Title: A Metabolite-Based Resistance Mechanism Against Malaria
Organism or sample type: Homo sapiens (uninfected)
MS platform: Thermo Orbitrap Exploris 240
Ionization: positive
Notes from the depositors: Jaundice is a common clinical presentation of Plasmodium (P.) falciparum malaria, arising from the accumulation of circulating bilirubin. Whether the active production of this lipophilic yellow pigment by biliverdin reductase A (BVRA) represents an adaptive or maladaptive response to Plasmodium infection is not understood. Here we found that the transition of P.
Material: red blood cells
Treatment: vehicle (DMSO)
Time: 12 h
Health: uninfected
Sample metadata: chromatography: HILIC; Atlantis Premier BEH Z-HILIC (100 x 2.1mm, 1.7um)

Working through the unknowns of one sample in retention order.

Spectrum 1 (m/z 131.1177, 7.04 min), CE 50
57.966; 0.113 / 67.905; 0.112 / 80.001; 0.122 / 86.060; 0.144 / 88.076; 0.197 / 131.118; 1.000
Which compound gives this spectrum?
C6H15N2O+; most likely C6H14N2O as [M+H]+. No structure assigned.

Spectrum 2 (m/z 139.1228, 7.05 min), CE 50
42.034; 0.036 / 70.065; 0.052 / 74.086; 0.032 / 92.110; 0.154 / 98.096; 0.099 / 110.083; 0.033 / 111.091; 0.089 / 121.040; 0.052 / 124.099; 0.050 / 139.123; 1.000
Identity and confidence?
Ion formula C8H15N2+; adduct and structure open.
Fragment ions: 42.034 = C2H4N+ (C6H11N lost); 70.065 = C4H8N+ (C4H7N lost); 98.096 = C6H12N+ (C2H3N lost); 111.091 = C6H11N2+ (C2H4 lost); 139.123 = precursor

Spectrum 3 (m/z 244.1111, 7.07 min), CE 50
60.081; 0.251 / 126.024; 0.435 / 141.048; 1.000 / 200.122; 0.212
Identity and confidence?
[M+H]+ of C10H17N3O2S, probably S-methyl-ergothioneine, CSc1ncc(CC(C(=O)[O-])[N+](C)(C)C)[nH]1.
Fragment ions: 60.081 = C3H10N+ protonated trimethylamine; 126.024 = C5H6N2S+•; 141.048 = C6H9N2S+; 200.122 = C9H18N3S+ (CO2 lost)
Candidates for C10H17N3O2S [M+H]+, with the chance of each: S-methyl-ergothioneine, CSc1ncc(CC(C(=O)[O-])[N+](C)(C)C)[nH]1, p=0.81; something else, p=0.19

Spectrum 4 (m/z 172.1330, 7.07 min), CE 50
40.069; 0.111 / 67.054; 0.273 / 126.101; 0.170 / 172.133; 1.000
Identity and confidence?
Ion formula C9H18NO2+; adduct and structure open.

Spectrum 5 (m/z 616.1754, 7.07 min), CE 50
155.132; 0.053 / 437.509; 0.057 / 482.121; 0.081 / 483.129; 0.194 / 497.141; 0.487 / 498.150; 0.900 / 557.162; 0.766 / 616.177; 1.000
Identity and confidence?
Formula candidates: C24H36NNaO14P+ (87% of fragment height).

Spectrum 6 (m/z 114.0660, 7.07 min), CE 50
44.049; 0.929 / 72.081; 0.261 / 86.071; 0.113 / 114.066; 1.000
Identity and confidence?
[M+H]+ of C4H7N3O, probably Creatinine, CN1CC(=O)NC1=N.
Fragment ions: 44.049 = C2H6N+ (C2H2N2O lost); 86.071 = C3H8N3+ (CO lost); 114.066 = precursor
Candidates for C4H7N3O [M+H]+, with the chance of each: Creatinine, CN1CC(=O)NC1=N, p=0.87; something else, p=0.13

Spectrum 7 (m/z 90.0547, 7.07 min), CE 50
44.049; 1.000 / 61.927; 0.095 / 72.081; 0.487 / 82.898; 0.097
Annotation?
C3H8NO2+; most likely C3H7NO2 as [M+H]+. No structure assigned.
Fragment ions: 44.049 = C2H6N+ (CH2O2 lost)
Candidates for C3H7NO2 [M+H]+, with the chance of each: Sarcosine, CNCC(=O)O, p=0.34; beta-Alanine, NCCC(=O)O, p=0.03; something else, p=0.63

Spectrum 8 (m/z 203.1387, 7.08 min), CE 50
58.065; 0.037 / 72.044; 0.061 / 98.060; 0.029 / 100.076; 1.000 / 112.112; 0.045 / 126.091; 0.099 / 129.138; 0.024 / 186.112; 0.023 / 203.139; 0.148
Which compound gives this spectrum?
Tentatively N-Acetylisoputreanine, CC(=O)NCCCNCCCC(=O)O (C9H18N2O3, [M+H]+). Class: Carboxylic acids and derivatives.
Fragment ions: 72.044 = C3H6NO+; 100.076 = C5H10NO+; 112.112 = C7H14N+ (C2H5NO3 lost); 126.091 = C7H12NO+ (C2H7NO2 lost); 203.139 = precursor
Candidates for C9H18N2O3 [M+H]+, with the chance of each: N-Acetylisoputreanine, CC(=O)NCCCNCCCC(=O)O, p=0.68; something else, p=0.32

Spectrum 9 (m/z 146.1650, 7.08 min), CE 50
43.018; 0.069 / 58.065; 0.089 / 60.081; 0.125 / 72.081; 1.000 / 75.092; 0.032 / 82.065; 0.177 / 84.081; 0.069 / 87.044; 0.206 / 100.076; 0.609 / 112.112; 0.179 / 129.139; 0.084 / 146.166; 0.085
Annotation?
C7H19N3, seen as [M+H]+; assigned to spermidine, NCCCCNCCCN.

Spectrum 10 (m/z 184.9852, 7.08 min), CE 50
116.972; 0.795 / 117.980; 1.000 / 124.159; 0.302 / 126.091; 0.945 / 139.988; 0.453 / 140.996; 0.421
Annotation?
Likely inorganic or metal-containing ion. This scan alone may not settle the call.

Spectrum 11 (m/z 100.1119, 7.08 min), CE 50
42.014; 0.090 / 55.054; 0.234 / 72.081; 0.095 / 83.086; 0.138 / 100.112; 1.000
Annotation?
C6H14N+; most likely C6H13N as [M+H]+. No structure assigned. Class: Organonitrogen compounds.
Fragment ions: 55.054 = C4H7+ (C2H7N lost); 72.081 = C4H10N+ (C2H4 lost); 83.086 = C6H11+ (NH3 lost); 100.112 = precursor
Candidates for C6H13N [M+H]+, with the chance of each: Cyclohexylamine, NC1CCCCC1, p=0.24; 2-ethyl-3-methylcyclopropan-1-amine, CCC1C(C)C1N, p=0.04; 3-methylpent-3-en-2-amine, CC=C(C)C(C)N, p=0.03; something else, p=0.69

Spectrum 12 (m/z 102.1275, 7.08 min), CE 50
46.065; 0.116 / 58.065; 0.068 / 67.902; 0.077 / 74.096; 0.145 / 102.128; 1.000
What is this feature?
C6H16N+; most likely C6H15N as [M+H]+. No structure assigned.
Fragment ions: 46.065 = C2H8N+ (C4H8 lost); 58.065 = C3H8N+ (C3H8 lost); 74.096 = C4H12N+ (C2H4 lost); 102.128 = precursor
Candidates for C6H15N [M+H]+, with the chance of each: Triethylamine, CCN(CC)CC, p=0.41; hexylamine, CCCCCCN, p=0.21; 1,3-Dimethylbutylamine, CC(C)CC(C)N, p=0.06; something else, p=0.32

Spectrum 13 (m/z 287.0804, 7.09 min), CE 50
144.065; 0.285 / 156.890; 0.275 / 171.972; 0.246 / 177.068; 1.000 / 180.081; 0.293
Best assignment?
[M+H]+ of C9H20O6P2, probably CCC1(COP(C)(=O)OC)COP(C)(=O)OC1.

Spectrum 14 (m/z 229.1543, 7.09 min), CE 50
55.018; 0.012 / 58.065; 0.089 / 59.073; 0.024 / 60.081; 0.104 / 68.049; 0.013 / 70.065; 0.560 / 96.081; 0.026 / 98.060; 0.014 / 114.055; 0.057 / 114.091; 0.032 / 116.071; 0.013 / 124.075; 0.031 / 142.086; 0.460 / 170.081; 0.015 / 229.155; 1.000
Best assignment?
Tentatively Tmap, CC(C(=O)N1CCCC1C(=O)[O-])[N+](C)(C)C (C11H21N2O3, [M]+). Class: Carboxylic acids and derivatives.
Fragment ions: 58.065 = C3H8N+; 60.081 = C3H10N+; 70.065 = C4H8N+; 96.081 = C6H10N+; 114.055 = C5H8NO2+; 114.091 = C6H12NO+; 124.075 = C7H10NO+; 142.086 = C7H12NO2+ (C4H9NO lost); 229.155 = precursor
Candidates for C11H20N2O3 [M]+, with the chance of each: Tmap, CC(C(=O)N1CCCC1C(=O)[O-])[N+](C)(C)C, p=0.70; something else, p=0.30

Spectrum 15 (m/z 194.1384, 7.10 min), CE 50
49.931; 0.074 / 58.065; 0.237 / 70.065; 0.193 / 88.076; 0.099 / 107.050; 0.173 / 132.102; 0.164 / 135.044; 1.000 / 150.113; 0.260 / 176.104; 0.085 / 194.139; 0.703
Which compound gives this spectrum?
Ion formula C8H20NO4+; adduct and structure open. The spectrum may be mixed.

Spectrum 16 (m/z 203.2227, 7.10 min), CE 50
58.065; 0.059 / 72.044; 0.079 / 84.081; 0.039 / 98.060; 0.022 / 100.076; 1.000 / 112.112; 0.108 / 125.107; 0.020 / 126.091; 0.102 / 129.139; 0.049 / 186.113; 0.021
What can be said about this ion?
Best ion formula, uncertain: C10H27N4+. The spectrum may be mixed.

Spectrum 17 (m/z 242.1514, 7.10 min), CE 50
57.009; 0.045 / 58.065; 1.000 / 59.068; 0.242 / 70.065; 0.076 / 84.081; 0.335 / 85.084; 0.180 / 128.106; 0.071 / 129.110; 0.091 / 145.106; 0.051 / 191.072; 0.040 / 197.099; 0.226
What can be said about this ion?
Fragments with one fitting formula: 128.106 C7H14NO+, 84.081 C5H10N+, 70.065 C4H8N+, 58.065 C3H8N+. The spectrum may be mixed.

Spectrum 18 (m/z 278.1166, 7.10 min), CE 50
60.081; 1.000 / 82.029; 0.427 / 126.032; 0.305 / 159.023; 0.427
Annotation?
Ion formula C10H20N3O4S+; adduct and structure open. This scan alone may not settle the call.
Fragment ions: 60.081 = C3H10N+; 82.029 = C4H4NO+

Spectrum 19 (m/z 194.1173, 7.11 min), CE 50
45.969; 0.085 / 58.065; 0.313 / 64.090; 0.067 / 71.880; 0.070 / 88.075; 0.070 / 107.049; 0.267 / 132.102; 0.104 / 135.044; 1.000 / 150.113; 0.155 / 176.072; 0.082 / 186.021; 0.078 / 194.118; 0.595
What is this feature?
Neutral losses: C3H9N to 135.044. Fragments with one fitting formula: 107.049 C7H7O+, 88.075 C4H10NO+, 58.065 C3H8N+.

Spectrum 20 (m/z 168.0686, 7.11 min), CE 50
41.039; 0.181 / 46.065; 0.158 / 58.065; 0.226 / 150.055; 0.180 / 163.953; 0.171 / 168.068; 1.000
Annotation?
Best ion formula, uncertain: C5H14NO3S+.
Fragment ions: 41.039 = C3H5+; 46.065 = C2H8N+; 58.065 = C3H8N+; 168.068 = precursor

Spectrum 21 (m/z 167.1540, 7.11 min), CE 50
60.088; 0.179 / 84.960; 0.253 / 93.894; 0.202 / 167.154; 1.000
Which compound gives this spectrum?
Best ion formula, uncertain: C10H19N2+.

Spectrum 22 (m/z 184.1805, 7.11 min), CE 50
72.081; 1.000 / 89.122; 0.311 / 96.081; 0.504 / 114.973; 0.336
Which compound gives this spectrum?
C10H22N3+; most likely C10H21N3 as [M+H]+. No structure assigned. The spectrum may be mixed.
Fragment ions: 72.081 = C4H10N+; 96.081 = C6H10N+ (C4H12N2 lost)

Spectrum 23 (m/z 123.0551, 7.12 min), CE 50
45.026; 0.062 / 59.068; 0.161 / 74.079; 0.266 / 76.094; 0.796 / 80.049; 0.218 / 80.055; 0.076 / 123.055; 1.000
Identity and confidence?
Best ion formula, uncertain: C6H7N2O+. Much of the strong signal is not assigned to this ion. The spectrum may be mixed.

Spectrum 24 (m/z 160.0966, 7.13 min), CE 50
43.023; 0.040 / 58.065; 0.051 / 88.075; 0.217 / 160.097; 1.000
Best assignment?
C7H14NO3+; most likely C7H13NO3 as [M+H]+. No structure assigned.
Fragment ions: 58.065 = C3H8N+; 88.075 = C4H10NO+ (C3H4O2 lost); 160.097 = precursor
Candidates, with the chance of each: 4-hydroxy-1,1-dimethyl-3-pyrrolidin-1-iumcarboxylic acid, C[N+]1(C)CC(O)C(C(=O)O)C1 as [M]+, p=0.10; ethyl morpholine-4-carboxylate, CCOC(=O)N1CCOCC1 as [M+H]+, p=0.06; 3,7,9-trioxabicyclo[3.3.1]nonan-1-ylmethanamine, NCC12COCC(COC1)O2 as [M+H]+, p=0.04; something else, p=0.80

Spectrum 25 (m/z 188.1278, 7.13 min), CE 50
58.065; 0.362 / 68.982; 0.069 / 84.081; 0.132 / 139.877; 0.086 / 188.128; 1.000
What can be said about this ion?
C9H18NO3+; most likely C9H17NO3 as [M+H]+. No structure assigned.
Fragment ions: 58.065 = C3H8N+; 84.081 = C5H10N+; 188.128 = precursor
Candidates for C9H17NO3 [M+H]+, with the chance of each: CNCC(O)C1CC=C(O)C(O)C1 (in silico), p=0.07; 4-hydroxy-1,2,6-trimethylpiperidine-4-carboxylic acid, CC1CC(O)(C(=O)O)CC(C)N1C, p=0.03; something else, p=0.90
